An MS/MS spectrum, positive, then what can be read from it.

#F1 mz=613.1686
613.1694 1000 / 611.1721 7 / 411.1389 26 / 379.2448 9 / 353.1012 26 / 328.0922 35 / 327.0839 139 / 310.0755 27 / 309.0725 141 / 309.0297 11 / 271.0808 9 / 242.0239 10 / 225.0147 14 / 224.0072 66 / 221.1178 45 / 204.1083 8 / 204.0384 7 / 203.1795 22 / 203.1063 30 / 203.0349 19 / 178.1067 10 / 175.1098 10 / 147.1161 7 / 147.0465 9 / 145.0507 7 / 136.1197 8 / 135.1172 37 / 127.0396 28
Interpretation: Ion formula probably C32H30NaO11+. tR 360 s.
Chance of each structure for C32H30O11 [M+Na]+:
CC(C)(O)C(O)COc1c2c(cc3ccoc13)C=CC1(O2)OC(COc2c3occc3cc3ccc(=O)oc23)C(C)(C)O1 (0.21)
CC(C)(OC(C)(C)C(O)COc1c2occc2cc2ccc(=O)oc12)C(O)COc1c2occc2cc2ccc(=O)oc12 (0.08)
CC(C)(O)C(O)COc1c2c(cc3occc13)OC1(C=C2)OC(COc2c3ccoc3cc3oc(=O)ccc23)C(C)(C)O1 (0.05)
CC(C)(O)C(O)COc1c2c(cc3occc13)OC1(C=C2)OC(COc2c3occc3cc3ccc(=O)oc23)C(C)(C)O1 (0.04)
other (0.62)

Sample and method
Source given for the study: food metagenome
MS platform: maXis
Sample: method: C18 reverse phase UHPLC, ESI positive, Bruker maXis impact HD; setting: solid material, frozen; material: Lemon_peel; extract: ethanol-water (19:1); food category: food_source_plant
Data set: GFOP - Food - Beverage - Data set 1
Tags: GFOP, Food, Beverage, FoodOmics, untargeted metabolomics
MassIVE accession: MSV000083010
